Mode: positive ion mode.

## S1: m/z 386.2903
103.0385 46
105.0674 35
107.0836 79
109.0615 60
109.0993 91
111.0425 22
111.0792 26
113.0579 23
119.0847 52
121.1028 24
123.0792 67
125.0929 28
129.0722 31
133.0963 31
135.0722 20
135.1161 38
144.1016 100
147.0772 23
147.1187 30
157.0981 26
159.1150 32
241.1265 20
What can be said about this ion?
Ion formula C21H40NO5+; adduct and structure open. Much of the strong signal is not assigned to this ion. RT = 33.6 min

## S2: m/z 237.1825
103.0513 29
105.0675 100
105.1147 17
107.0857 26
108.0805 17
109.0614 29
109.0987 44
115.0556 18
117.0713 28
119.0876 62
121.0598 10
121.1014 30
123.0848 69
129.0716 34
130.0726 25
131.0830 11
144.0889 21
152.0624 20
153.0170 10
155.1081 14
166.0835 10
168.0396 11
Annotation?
Fragments with one fitting formula: 105.1147 C3H13N4+. RT = 33.6 min

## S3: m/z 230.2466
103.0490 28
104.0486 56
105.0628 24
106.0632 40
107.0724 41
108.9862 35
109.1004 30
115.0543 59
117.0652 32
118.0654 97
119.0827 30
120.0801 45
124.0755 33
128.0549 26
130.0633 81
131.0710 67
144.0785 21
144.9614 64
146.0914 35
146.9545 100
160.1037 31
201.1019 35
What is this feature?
No annotation. RT = 33.6 min

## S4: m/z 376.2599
107.0845 7 C8H11+
108.0417 9
121.1031 12
123.0805 12
125.0706 60 C6H9N2O+
126.0544 48 C6H8NO2+
134.0723 12 C7H8N3+
191.1161 27
192.1106 12
208.1429 33 C11H18N3O+
209.1319 96
210.1328 24
218.1297 54 C12H16N3O+
219.1178 29
260.1532 17 C15H20N2O2+•
275.1743 100 C16H23N2O2+
276.1807 24
292.2015 39 C16H26N3O2+ (loss of C5H8O)
293.1913 16
302.1891 49 C19H26O3+•
303.1826 7
376.2562 10 C21H34N3O3+ precursor
Best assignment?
Tentatively CC(C)(C)C(=O)Nc1cc(NC(=O)C(C)(C)C)cc(NC(=O)C(C)(C)C)c1 (C21H33N3O3, [M+H]+). Class: Benzene and substituted derivatives. Estimated probability 0.67. RT = 33.7 min.
Ranked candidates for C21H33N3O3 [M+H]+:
  CC(C)(C)C(=O)Nc1cc(NC(=O)C(C)(C)C)cc(NC(=O)C(C)(C)C)c1 0.67
  none of these 0.33

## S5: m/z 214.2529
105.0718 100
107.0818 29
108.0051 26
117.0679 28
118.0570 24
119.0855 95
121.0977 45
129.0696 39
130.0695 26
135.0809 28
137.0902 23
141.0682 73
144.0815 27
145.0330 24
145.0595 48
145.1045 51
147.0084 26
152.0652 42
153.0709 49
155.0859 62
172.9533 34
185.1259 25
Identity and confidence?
Ion formula probably C14H32N+. Much of the strong signal is not assigned to this ion. RT = 33.7 min

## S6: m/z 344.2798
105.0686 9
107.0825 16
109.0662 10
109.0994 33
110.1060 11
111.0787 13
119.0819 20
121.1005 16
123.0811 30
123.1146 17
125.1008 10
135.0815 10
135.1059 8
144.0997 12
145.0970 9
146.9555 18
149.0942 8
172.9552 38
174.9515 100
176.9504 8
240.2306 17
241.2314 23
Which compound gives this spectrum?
Ion formula probably C19H38NO4+. Much of the strong signal is not assigned to this ion. RT = 33.8 min

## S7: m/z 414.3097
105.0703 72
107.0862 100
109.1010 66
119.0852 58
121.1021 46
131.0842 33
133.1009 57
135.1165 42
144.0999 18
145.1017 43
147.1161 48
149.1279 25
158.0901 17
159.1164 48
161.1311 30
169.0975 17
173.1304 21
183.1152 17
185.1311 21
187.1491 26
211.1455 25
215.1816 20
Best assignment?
Fragments with one fitting formula: 159.1164 C12H15+, 149.1279 C6H17N2O2+, 145.1017 C11H13+, 135.1165 C10H15+, 133.1009 C10H13+, 121.1021 C9H13+, 119.0852 C9H11+, 109.1010 C8H13+, 107.0862 C8H11+, 105.0703 C8H9+. RT = 33.8 min

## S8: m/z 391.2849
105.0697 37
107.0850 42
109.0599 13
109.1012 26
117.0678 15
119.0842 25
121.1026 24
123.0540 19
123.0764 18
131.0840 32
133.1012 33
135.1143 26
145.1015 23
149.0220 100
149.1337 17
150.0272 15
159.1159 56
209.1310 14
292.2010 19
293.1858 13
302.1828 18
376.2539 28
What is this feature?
Ion formula C24H39O4+; adduct and structure open. A better scan would help confirm this. RT = 33.9 min

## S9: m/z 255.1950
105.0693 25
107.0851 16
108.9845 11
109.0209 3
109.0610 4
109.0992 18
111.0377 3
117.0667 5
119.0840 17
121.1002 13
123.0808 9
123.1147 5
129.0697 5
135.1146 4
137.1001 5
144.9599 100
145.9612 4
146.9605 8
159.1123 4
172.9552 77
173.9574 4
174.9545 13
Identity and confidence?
Ion formula probably C15H27O3+. The call may need more than this one scan. Much of the strong signal is not assigned to this ion. RT = 33.9 min

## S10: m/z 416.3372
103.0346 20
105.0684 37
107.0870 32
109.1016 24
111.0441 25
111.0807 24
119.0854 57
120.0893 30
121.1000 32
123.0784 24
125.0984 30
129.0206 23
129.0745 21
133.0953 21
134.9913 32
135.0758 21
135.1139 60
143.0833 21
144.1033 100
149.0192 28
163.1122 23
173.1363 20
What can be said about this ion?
Ion formula probably C23H46NO5+. RT = 34.1 min

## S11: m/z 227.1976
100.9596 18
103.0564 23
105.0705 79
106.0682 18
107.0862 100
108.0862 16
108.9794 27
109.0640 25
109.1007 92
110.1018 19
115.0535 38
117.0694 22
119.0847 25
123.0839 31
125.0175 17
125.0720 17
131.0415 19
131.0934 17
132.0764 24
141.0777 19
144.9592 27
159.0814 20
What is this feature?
No annotation. RT = 34.1 min

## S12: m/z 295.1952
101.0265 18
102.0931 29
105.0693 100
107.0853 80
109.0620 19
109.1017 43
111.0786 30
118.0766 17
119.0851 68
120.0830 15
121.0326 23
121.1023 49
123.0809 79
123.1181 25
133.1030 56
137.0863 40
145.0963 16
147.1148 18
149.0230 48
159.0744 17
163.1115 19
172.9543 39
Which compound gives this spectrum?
Fragments with one fitting formula: 145.0963 C6H13N2O2+, 123.1181 C9H15+, 121.1023 C9H13+, 119.0851 C9H11+, 109.1017 C8H13+, 107.0853 C8H11+. RT = 34.1 min

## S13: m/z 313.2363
105.0689 64 C8H9+
107.0462 10
107.0849 80 C8H11+
109.0612 11
109.1009 100 C8H13+
110.1041 17
111.0819 14
117.0717 10
119.0852 41 C9H11+
121.1024 50 C9H13+
123.0811 30
123.1151 36
125.0947 14
129.0716 25
133.0975 13
135.1173 18 C10H15+
137.0943 17
139.1145 9
144.9577 12
149.1064 17
156.0949 14
172.9546 39
Annotation?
Ion formula probably C18H33O4+. A better scan would help confirm this. Estimated probability 0.75. RT = 34.1 min

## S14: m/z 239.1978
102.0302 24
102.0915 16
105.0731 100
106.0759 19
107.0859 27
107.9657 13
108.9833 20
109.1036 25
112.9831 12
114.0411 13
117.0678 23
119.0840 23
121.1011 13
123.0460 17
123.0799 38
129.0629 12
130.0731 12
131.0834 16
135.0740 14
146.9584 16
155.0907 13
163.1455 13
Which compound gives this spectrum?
No confident match or formula. RT = 34.2 min

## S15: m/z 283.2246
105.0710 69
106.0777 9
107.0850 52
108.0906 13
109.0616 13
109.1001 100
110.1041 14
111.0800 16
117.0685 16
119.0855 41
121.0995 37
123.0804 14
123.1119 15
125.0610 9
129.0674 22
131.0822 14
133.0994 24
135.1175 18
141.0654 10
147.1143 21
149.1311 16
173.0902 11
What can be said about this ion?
No confident match or formula. RT = 34.2 min

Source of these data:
Listed for the study as a whole: rat, mouse
Instrument: 6530 QTOF/MS
Preparation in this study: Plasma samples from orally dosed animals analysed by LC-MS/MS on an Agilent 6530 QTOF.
Sample: time: 4 h; material: plasma
Dataset: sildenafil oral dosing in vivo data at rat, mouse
